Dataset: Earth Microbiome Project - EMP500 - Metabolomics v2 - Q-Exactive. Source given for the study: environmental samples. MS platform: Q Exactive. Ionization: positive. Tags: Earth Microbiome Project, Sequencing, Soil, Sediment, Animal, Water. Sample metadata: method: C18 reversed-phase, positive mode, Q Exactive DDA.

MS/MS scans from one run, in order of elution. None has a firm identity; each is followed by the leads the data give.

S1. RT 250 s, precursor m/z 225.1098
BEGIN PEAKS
  81.0336 <318> "C5H5O+"
  81.0700 <500> "C6H9+"
  95.0855 <444> "C7H11+"
  99.0440 <371> "C5H7O2+"
  105.0699 <476> "C8H9+"
  107.0856 <443> "C8H11+"
  119.0856 <531> "C9H11+"
  131.0857 <354>
  133.1011 <446>
  147.1169 <625>
  149.0961 <332> "C10H13O+ (loss of H5NaO3)"
  155.0855 <759>
  169.1011 <704>
  175.1114 <308>
  183.1170 <603>
  193.1222 <382>
  207.1369 <492>
  225.1111 <999> "precursor"
END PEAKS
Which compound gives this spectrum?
C10H18NaO4+; most likely C10H18O4 as [M+Na]+. No structure assigned. This scan alone may not settle the call. Confidence 0.89.

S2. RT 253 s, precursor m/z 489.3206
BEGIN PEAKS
  81.0700 <531> "C6H9+"
  93.0699 <461> "C7H9+"
  95.0855 <891> "C7H11+"
  99.0804 <367> "C6H11O+"
  105.0698 <367> "C8H9+"
  107.0854 <850> "C8H11+"
  109.1012 <966> "C8H13+"
  119.0855 <620> "C9H11+"
  121.1011 <999>
  133.1011 <609>
  135.1166 <453>
  145.1010 <462>
  147.1168 <538>
  149.1324 <359> "C11H17+"
  159.1168 <467>
  173.1324 <563> "C13H17+"
  175.1480 <457> "C13H19+"
  187.1478 <555> "C14H19+"
END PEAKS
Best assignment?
Ion formula C29H45O6+; adduct and structure open. This scan alone may not settle the call. Confidence 0.93.

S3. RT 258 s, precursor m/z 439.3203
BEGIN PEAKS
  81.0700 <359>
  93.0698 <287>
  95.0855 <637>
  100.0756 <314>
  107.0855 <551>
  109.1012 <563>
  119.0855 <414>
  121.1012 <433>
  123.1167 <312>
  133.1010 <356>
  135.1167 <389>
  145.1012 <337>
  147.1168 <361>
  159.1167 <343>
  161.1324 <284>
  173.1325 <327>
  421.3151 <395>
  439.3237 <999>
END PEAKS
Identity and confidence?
Low-mass fragments fit 173.1325 C13H17+, 119.0855 C9H11+, 109.1012 C8H13+, 107.0855 C8H11+, 100.0756 C5H10NO+, 95.0855 C7H11+, 93.0698 C7H9+, 81.0700 C6H9+.

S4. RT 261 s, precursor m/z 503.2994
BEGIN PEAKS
  81.0701 <148> "C6H9+"
  95.0855 <262> "C7H11+"
  107.0855 <238> "C8H11+"
  109.1012 <179> "C8H13+"
  119.0855 <308> "C9H11+"
  121.1012 <216>
  133.1011 <218>
  145.1011 <246>
  147.1167 <157>
  159.1169 <198>
  173.1324 <244> "C13H17+"
  175.1481 <184> "C13H19+"
  185.1323 <245> "C14H17+"
  187.1480 <337> "C14H19+"
  199.1480 <250> "C15H19+"
  201.1636 <162> "C15H21+"
  203.1431 <256> "C14H19O+"
  455.3155 <999>
END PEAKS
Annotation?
Ion formula C29H43O7+; adduct and structure open. This ion alone may not settle the call. Confidence 0.91.

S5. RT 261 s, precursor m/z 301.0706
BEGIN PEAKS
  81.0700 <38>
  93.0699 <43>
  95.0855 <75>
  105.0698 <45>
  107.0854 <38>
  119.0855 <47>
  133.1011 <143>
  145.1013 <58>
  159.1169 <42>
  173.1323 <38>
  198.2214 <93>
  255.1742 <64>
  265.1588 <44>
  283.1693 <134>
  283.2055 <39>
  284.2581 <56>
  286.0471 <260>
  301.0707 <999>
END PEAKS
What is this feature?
Ion formula C16H13O6+; adduct and structure open.

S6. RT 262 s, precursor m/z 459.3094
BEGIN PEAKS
  69.0702 <440> "C5H9+"
  81.0700 <648> "C6H9+"
  83.0856 <394> "C6H11+"
  93.0699 <498> "C7H9+"
  95.0855 <827> "C7H11+"
  105.0698 <399> "C8H9+"
  107.0855 <634> "C8H11+"
  109.1012 <999> "C8H13+"
  119.0853 <370> "C9H11+"
  121.1012 <611>
  123.1169 <434>
  133.1010 <474>
  135.1165 <479>
  137.1323 <362> "C10H17+"
  145.1010 <307>
  147.1169 <351>
  159.1167 <467>
  459.3096 <484> "precursor"
END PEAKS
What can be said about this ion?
Best ion formula, uncertain: C28H43O5+. This scan alone may not settle the call. Confidence 0.87.

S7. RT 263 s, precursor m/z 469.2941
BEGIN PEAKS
  81.0700 <582> "C6H9+"
  93.0699 <611> "C7H9+"
  95.0855 <894> "C7H11+"
  105.0698 <520> "C8H9+"
  107.0854 <997> "C8H11+"
  109.1012 <999> "C8H13+"
  119.0855 <798> "C9H11+"
  121.1012 <764>
  133.1011 <847>
  135.1167 <588>
  145.1011 <677>
  147.1167 <541>
  159.1169 <649>
  161.1325 <583>
  171.1167 <449> "C13H15+"
  173.1323 <723> "C13H17+"
  185.1325 <464> "C14H17+"
  187.1480 <495> "C14H19+"
END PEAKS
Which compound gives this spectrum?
Best ion formula, uncertain: C29H41O5+. Confidence 0.77.

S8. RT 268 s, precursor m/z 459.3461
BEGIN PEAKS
  67.0545 <60> "C5H7+"
  81.0700 <130> "C6H9+"
  93.0700 <67> "C7H9+"
  95.0855 <138> "C7H11+"
  107.0855 <115> "C8H11+"
  109.1012 <958> "C8H13+"
  121.1012 <57>
  127.1117 <162> "C8H15O+"
  133.1011 <71>
  135.1167 <228>
  147.1169 <62>
  153.1274 <166> "C10H17O+"
  159.1169 <58>
  285.1848 <178> "C19H25O2+"
  399.3259 <75> "C27H43O2+ (loss of C2H4O2)"
  401.3052 <72> "C26H41O3+ (loss of C3H6O)"
  441.3397 <81>
  459.3472 <999> "precursor"
END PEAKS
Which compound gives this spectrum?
Best ion formula, uncertain: C29H47O4+. Likely class: Steroids and steroid derivatives. Confidence 0.85.

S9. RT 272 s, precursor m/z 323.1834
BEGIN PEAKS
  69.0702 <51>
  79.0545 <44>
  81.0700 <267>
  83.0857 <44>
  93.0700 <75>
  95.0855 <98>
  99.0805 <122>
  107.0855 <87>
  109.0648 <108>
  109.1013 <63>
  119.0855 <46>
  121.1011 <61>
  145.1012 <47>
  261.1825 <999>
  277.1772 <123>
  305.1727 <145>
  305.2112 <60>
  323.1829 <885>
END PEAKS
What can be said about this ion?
Formula candidates: C16H28NaO5+ (96% of fragment height). Losses from the precursor: H2O to 305.1727, CH2O2 to 277.1772. Low-mass fragments fit 109.1013 C8H13+, 109.0648 C7H9O+, 107.0855 C8H11+, 99.0805 C6H11O+, 95.0855 C7H11+, 93.0700 C7H9+, 81.0700 C6H9+, 69.0702 C5H9+.

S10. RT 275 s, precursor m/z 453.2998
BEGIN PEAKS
  81.0700 <540> "C6H9+"
  93.0699 <480> "C7H9+"
  95.0855 <971> "C7H11+"
  107.0855 <883> "C8H11+"
  109.1012 <999> "C8H13+"
  119.0855 <711> "C9H11+"
  121.1011 <909>
  133.1011 <843>
  135.1166 <667>
  145.1011 <537>
  147.1167 <484>
  159.1168 <682>
  173.1324 <707> "C13H17+"
  175.1480 <784> "C13H19+"
  187.1478 <566> "C14H19+"
  213.1635 <495> "C16H21+"
  259.1692 <635> "C17H23O2+"
  435.2809 <471>
END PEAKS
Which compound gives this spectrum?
Best ion formula, uncertain: C29H41O4+. Confidence 0.54.

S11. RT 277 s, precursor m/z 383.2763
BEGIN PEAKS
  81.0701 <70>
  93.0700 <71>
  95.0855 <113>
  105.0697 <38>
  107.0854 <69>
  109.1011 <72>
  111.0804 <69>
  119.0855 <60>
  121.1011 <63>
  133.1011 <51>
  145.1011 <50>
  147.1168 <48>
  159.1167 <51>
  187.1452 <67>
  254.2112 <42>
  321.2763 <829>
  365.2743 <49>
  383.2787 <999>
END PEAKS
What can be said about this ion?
Low-mass fragments fit 119.0855 C9H11+, 111.0804 C7H11O+, 109.1011 C8H13+, 107.0854 C8H11+, 95.0855 C7H11+, 93.0700 C7H9+, 81.0701 C6H9+.

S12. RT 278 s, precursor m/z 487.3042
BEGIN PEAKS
  81.0700 <717> "C6H9+"
  93.0700 <503> "C7H9+"
  95.0855 <884> "C7H11+"
  105.0700 <495> "C8H9+"
  107.0855 <900> "C8H11+"
  109.1012 <852> "C8H13+"
  119.0855 <805> "C9H11+"
  121.1011 <864>
  133.1011 <699>
  145.1012 <755>
  147.1167 <582>
  159.1167 <604>
  173.1324 <746> "C13H17+"
  174.1489 <999>
  175.1491 <834>
  187.1479 <897> "C14H19+"
  201.1635 <706> "C15H21+"
  469.3319 <543>
END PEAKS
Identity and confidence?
Ion formula C29H43O6+; adduct and structure open. Confidence 0.99.

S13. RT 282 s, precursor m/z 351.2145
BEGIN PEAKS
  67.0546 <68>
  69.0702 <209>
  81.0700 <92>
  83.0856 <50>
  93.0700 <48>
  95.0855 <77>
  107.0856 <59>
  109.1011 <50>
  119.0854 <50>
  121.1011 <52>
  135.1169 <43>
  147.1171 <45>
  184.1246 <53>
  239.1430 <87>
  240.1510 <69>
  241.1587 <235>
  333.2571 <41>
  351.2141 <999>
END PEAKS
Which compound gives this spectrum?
Formula candidates: C18H32NaO5+ (96% of fragment height). Low-mass fragments fit 119.0854 C9H11+, 109.1011 C8H13+, 107.0856 C8H11+, 95.0855 C7H11+, 93.0700 C7H9+, 83.0856 C6H11+, 81.0700 C6H9+, 69.0702 C5H9+, 67.0546 C5H7+.

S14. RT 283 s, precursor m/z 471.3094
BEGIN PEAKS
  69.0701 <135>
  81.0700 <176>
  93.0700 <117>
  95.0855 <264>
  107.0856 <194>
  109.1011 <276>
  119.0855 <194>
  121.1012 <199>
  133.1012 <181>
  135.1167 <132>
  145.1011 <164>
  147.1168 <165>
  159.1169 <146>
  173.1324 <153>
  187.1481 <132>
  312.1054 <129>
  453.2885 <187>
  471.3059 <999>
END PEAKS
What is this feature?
Formula candidates: C29H43O5+ (90% of fragment height). Low-mass fragments fit 173.1324 C13H17+, 119.0855 C9H11+, 109.1011 C8H13+, 107.0856 C8H11+, 95.0855 C7H11+, 93.0700 C7H9+, 81.0700 C6H9+, 69.0701 C5H9+.

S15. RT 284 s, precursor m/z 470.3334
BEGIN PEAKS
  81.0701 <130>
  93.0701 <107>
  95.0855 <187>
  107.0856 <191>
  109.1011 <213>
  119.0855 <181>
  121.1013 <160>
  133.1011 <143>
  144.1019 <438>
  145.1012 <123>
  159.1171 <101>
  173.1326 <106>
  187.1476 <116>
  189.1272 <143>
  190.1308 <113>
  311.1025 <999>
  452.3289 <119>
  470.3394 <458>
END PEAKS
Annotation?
Best ion formula, uncertain: C30H45O4+. What was isolated is the M+1 isotope of that ion. Confidence 0.74.

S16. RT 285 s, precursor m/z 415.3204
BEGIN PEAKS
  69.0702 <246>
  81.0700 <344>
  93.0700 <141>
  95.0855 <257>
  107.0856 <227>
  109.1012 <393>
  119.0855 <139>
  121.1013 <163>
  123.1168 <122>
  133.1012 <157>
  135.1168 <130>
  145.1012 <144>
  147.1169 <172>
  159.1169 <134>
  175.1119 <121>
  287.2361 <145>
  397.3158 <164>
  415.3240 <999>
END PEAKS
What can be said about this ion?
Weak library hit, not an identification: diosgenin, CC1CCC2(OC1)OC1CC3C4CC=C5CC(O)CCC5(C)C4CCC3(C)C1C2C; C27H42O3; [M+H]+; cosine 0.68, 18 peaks. Formula candidates: C27H43O3+ (95% of fragment height). Under C27H43O3+: main product ions: 287.2361 C20H31O+, 175.1119 C12H15O+, 119.0855 C9H11+, 109.1012 C8H13+, 107.0856 C8H11+, 95.0855 C7H11+, 93.0700 C7H9+, 81.0700 C6H9+, 69.0702 C5H9+.

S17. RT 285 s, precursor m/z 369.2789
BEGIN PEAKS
  81.0700 <539> "C6H9+"
  93.0698 <362> "C7H9+"
  95.0855 <546> "C7H11+"
  97.0648 <674> "C6H9O+"
  107.0855 <392> "C8H11+"
  109.1012 <456> "C8H13+"
  119.0855 <324> "C9H11+"
  121.1012 <313>
  122.0963 <854>
  133.1012 <327>
  140.1432 <687>
  147.1168 <360>
  226.1797 <299>
  269.1061 <422>
  308.2585 <999>
  337.1541 <367>
  351.2692 <475> "C25H35O+ (loss of H2O)"
  369.2769 <965> "precursor"
END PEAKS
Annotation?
Best ion formula, uncertain: C25H37O2+. Confidence 0.82.
Structure candidates, most likely first: Variecolin, C=C(C)C1CCC2(C)CCC3(C)CC4C(C)CC(=O)C4C(C=O)=CCC3C12 as [M+H]+ 8% | CC(CCCC(=O)O)C1CCC2C3CCC4=CC(=O)CCC4(C)C3CCC12C as [M+H-H2O]+ 3% | other 89%

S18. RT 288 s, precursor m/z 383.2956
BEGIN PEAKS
  69.0702 <243> "C5H9+"
  81.0701 <208> "C6H9+"
  93.0698 <159> "C7H9+"
  95.0856 <322> "C7H11+"
  107.0855 <215> "C8H11+"
  109.1012 <337> "C8H13+"
  119.0855 <187> "C9H11+"
  121.1011 <194>
  133.1011 <255>
  135.1168 <171>
  147.1169 <167>
  191.1068 <185> "C12H15O2+"
  203.1797 <234> "C15H23+"
  253.1589 <259> "C18H21O+"
  271.1693 <675> "C18H23O2+"
  321.2764 <423>
  365.2842 <483> "C26H37O+ (loss of H2O)"
  383.2938 <999> "precursor"
END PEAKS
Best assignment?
Ion formula C26H39O2+; adduct and structure open. Likely class: Steroids and steroid derivatives. This scan alone may not settle the call. Confidence 0.91.
Structure candidates, most likely first: CC(=O)CCCC(C)C1CCC2C3=CC=C4CC(O)CC(O)C4(C)C3CCC21C as [M+H-H2O]+ 9% | CC(C=CC(C)C1CC(O)C2=C3CC(O)C4CC(O)CCC4(C)C3CCC21C)CO as [M+H-2H2O]+ 3% | other 88%

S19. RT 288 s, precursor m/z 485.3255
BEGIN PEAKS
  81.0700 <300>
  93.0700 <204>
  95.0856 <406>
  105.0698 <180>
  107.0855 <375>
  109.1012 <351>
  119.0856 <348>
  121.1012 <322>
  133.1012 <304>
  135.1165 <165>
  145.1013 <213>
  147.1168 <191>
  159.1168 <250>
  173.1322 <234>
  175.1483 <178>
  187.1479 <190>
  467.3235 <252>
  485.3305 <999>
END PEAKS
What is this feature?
Formula candidates: C30H45O5+ (95% of fragment height). Under C30H45O5+: assigned ions: 187.1479 C14H19+, 175.1483 C13H19+, 173.1322 C13H17+, 119.0856 C9H11+, 109.1012 C8H13+, 107.0855 C8H11+, 105.0698 C8H9+, 95.0856 C7H11+, 93.0700 C7H9+, 81.0700 C6H9+.

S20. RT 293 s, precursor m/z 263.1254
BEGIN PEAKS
  67.0546 <85> "C5H7+"
  69.0702 <64> "C5H9+"
  79.0543 <71> "C6H7+"
  81.0701 <144> "C6H9+"
  91.0542 <55> "C7H7+"
  93.0699 <146> "C7H9+"
  95.0855 <169> "C7H11+"
  105.0698 <77> "C8H9+"
  107.0855 <128> "C8H11+"
  109.1012 <87> "C8H13+"
  119.0855 <86> "C9H11+"
  121.1011 <116>
  133.1010 <104>
  135.1167 <90>
  147.1168 <104>
  149.1324 <54> "C11H17+"
  161.1323 <59>
  263.1252 <999> "precursor"
END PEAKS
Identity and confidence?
C13H20NaO4+; most likely C13H20O4 as [M+Na]+. No structure assigned. Confidence 0.89.

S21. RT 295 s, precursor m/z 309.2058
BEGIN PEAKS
  55.0548 <315> "C4H7+"
  67.0545 <318> "C5H7+"
  69.0702 <285> "C5H9+"
  79.0544 <250> "C6H7+"
  81.0701 <441> "C6H9+"
  83.0857 <348> "C6H11+"
  93.0699 <344> "C7H9+"
  95.0855 <434> "C7H11+"
  107.0855 <275> "C8H11+"
  109.1012 <263> "C8H13+"
  125.0961 <332> "C8H13O+"
  133.1012 <304>
  137.0961 <238> "C9H13O+"
  151.1117 <271> "C10H15O+"
  245.1899 <724> "C17H25O+ (loss of CH2O2 + H2O)"
  273.1848 <319> "C18H25O2+ (loss of 2 H2O)"
  291.1953 <999> "C18H27O3+ (loss of H2O)"
  309.2051 <508> "precursor"
END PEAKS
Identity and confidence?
Tentatively the lipid FA 18:4;O2 (C18H28O4, [M+H]+). Confidence 0.56.

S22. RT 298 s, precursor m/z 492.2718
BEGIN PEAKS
  67.0546 <134> "C5H7+"
  71.0858 <332> "C5H11+"
  79.0544 <136> "C6H7+"
  81.0700 <219> "C6H9+"
  93.0699 <250> "C7H9+"
  95.0855 <150> "C7H11+"
  99.0805 <268> "C6H11O+"
  107.0855 <181> "C8H11+"
  119.0855 <87> "C9H11+"
  121.1012 <207>
  133.1012 <104>
  135.1167 <298>
  149.1326 <96> "C11H17+"
  151.1117 <109> "C10H15O+"
  161.1324 <135>
  179.1430 <992> "C12H19O+"
  277.2162 <394> "C18H29O2+"
  351.2530 <999> "C21H35O4+"
END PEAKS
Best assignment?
Best ion formula, uncertain: C23H43NO8P+. Likely class: Glycerophospholipids. Confidence 0.78.

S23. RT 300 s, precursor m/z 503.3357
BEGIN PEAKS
  81.0701 <168> "C6H9+"
  95.0855 <266> "C7H11+"
  107.0855 <235> "C8H11+"
  109.1011 <217> "C8H13+"
  119.0856 <238> "C9H11+"
  121.1011 <221>
  133.1011 <173>
  135.1166 <146>
  145.1012 <185>
  147.1169 <163>
  159.1168 <175>
  173.1325 <181> "C13H17+"
  175.1482 <155> "C13H19+"
  187.1481 <290> "C14H19+"
  190.0499 <282>
  191.0533 <180>
  485.3292 <158>
  503.3385 <999> "precursor"
END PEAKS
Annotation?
C30H47O6+; most likely C30H46O6 as [M+H]+. No structure assigned. Confidence 0.81.

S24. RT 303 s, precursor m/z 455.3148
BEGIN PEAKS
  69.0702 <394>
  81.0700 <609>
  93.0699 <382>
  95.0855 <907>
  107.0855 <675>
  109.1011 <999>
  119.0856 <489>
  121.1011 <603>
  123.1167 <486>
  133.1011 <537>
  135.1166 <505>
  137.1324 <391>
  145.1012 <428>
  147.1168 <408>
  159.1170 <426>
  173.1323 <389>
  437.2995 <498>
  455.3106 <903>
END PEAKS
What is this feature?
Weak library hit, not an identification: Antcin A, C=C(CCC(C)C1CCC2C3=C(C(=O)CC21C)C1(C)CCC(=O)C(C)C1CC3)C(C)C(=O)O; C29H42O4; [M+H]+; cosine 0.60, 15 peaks. Formula candidates: C29H43O4+ (95% of fragment height). Under C29H43O4+: assigned ions: 173.1323 C13H17+, 137.1324 C10H17+, 119.0856 C9H11+, 109.1011 C8H13+, 107.0855 C8H11+, 95.0855 C7H11+, 93.0699 C7H9+, 81.0700 C6H9+, 69.0702 C5H9+.

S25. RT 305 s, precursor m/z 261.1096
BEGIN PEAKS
  79.0543 <60> "C6H7+"
  81.0700 <93> "C6H9+"
  93.0699 <135> "C7H9+"
  95.0855 <106> "C7H11+"
  105.0699 <62> "C8H9+"
  107.0855 <117> "C8H11+"
  119.0854 <62> "C9H11+"
  121.1011 <118>
  133.1010 <59>
  135.1168 <85>
  145.1010 <71>
  149.1325 <64> "C11H17+"
  159.1168 <58>
  163.1483 <56>
  215.1794 <98>
  243.1744 <52>
  243.2106 <73>
  261.1097 <999> "precursor"
END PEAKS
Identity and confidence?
C13H18NaO4+; most likely C13H18O4 as [M+Na]+. No structure assigned. Confidence 0.75.
